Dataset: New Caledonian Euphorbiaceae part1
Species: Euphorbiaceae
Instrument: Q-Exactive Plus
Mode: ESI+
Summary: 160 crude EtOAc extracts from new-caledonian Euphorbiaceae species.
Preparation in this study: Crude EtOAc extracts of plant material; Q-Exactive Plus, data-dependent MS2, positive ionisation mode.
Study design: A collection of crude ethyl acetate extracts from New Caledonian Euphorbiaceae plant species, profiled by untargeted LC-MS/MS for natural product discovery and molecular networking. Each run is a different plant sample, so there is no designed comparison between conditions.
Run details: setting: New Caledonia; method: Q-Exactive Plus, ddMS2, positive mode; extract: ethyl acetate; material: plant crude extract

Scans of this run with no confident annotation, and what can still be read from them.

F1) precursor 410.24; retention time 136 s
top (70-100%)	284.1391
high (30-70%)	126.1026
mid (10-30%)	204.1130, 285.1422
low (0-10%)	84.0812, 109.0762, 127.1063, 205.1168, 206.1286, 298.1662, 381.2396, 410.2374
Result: Fragments with one fitting formula: 84.0812 C5H10N+.

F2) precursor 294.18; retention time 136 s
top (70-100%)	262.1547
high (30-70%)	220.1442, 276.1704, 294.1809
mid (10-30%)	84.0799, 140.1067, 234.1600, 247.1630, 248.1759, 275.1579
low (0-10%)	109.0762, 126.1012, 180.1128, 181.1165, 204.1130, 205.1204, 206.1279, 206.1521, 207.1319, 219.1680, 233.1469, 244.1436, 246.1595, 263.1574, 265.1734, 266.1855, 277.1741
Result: No annotation.

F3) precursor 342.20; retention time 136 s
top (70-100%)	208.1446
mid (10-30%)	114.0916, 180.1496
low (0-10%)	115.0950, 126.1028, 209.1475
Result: Fragments with one fitting formula: 114.0916 C6H12NO+.

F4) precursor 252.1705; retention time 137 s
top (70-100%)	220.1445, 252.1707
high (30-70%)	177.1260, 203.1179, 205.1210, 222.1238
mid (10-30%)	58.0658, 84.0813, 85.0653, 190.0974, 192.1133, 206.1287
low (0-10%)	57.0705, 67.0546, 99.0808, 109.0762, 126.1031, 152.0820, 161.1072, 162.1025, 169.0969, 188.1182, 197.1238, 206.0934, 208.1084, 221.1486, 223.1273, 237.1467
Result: Fragments with one fitting formula: 162.1025 C9H12N3+, 152.0820 C7H10N3O+, 109.0762 C6H9N2+, 99.0808 C6H11O+, 85.0653 C5H9O+, 84.0813 C5H10N+, 67.0546 C5H7+, 58.0658 C3H8N+.

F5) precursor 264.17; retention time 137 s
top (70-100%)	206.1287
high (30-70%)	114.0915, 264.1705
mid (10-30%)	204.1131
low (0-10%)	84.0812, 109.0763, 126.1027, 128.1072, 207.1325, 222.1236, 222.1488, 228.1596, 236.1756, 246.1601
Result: Fragments with one fitting formula: 114.0915 C6H12NO+, 84.0812 C5H10N+.

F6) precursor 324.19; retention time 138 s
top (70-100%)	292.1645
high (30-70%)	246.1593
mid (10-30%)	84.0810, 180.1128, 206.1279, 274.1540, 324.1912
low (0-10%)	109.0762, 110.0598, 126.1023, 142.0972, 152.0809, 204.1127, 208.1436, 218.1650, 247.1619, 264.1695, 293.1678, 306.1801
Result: Fragments with one fitting formula: 84.0810 C5H10N+.

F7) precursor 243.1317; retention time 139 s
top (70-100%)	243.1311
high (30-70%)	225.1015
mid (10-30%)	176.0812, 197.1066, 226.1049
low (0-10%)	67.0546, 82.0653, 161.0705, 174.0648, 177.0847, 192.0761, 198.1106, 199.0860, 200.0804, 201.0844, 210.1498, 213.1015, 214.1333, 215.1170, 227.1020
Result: Best ion formula, uncertain: C14H16N3O+. What was isolated is the M+1 isotope of that ion.

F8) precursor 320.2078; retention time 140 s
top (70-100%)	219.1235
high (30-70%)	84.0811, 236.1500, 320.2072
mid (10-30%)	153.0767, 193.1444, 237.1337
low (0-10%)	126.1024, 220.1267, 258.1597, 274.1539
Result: Fragments with one fitting formula: 84.0811 C5H10N+.

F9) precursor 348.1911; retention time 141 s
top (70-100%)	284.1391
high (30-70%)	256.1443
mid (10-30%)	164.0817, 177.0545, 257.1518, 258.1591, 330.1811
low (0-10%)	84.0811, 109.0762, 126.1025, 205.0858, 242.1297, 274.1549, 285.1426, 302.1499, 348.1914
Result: Fragments with one fitting formula: 84.0811 C5H10N+.

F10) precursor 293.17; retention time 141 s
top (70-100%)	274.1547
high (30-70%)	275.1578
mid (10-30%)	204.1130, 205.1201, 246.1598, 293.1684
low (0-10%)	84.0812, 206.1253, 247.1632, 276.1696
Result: C15H22N3O3+; most likely C15H21N3O3 as [M+H]+. No structure assigned. What was isolated is the M+1 isotope of that ion.

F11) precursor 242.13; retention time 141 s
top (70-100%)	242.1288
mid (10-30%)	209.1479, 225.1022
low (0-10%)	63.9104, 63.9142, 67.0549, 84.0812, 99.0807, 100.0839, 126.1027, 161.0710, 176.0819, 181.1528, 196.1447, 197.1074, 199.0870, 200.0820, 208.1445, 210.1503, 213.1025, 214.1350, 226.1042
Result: Fragments with one fitting formula: 99.0807 C6H11O+, 84.0812 C5H10N+, 67.0549 C5H7+.

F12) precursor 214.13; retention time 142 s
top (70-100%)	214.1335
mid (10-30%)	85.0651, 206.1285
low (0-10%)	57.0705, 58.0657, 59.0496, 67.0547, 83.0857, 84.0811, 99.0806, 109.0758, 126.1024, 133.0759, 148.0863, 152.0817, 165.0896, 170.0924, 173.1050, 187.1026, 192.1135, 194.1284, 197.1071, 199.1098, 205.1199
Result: Fragments with one fitting formula: 152.0817 C7H10N3O+, 133.0759 C8H9N2+, 109.0758 C6H9N2+, 84.0811 C5H10N+, 83.0857 C6H11+, 67.0547 C5H7+.

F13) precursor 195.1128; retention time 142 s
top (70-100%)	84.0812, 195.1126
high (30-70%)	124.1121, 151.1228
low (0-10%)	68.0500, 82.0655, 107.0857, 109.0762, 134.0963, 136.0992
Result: Fragments with one fitting formula: 151.1228 C9H15N2+, 124.1121 C8H14N+, 107.0857 C8H11+, 84.0812 C5H10N+.

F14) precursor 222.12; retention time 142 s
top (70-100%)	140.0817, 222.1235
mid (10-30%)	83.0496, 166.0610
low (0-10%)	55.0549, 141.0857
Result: Fragments with one fitting formula: 140.0817 C6H10N3O+, 83.0496 C5H7O+.

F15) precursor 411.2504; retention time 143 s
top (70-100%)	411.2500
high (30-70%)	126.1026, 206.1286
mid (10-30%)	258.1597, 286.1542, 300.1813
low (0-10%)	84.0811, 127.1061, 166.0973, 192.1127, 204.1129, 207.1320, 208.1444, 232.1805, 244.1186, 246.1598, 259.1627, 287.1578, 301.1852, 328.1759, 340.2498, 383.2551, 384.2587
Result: Possibly a dimer of the ion at 206.1286. Fragments with one fitting formula: 166.0973 C8H12N3O+, 84.0811 C5H10N+.

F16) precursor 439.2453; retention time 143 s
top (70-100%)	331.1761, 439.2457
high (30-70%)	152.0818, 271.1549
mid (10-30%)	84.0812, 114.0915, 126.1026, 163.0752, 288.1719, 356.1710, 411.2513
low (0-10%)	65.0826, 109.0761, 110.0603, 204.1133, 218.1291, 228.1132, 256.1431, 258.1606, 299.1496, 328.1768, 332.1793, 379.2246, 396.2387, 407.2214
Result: Fragments with one fitting formula: 152.0818 C7H10N3O+, 114.0915 C6H12NO+, 110.0603 C6H8NO+, 109.0761 C6H9N2+, 84.0812 C5H10N+.

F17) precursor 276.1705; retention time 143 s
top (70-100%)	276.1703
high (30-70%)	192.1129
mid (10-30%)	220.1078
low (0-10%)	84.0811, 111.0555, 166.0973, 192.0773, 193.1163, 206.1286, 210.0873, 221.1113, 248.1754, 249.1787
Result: Fragments with one fitting formula: 166.0973 C8H12N3O+, 111.0555 C5H7N2O+, 84.0811 C5H10N+.

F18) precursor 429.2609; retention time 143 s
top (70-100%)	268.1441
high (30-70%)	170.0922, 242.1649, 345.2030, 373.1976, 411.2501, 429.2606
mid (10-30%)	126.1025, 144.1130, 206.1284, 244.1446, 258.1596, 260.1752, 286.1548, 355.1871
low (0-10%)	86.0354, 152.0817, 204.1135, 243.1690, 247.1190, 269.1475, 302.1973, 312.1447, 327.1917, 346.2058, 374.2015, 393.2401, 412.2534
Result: Fragments with one fitting formula: 170.0922 C7H12N3O2+, 152.0817 C7H10N3O+, 144.1130 C6H14N3O+.

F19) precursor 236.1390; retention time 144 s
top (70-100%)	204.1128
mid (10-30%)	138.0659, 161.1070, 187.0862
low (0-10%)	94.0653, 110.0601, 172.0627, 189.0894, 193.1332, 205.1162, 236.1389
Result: Fragments with one fitting formula: 161.1070 C10H13N2+, 138.0659 C6H8N3O+.
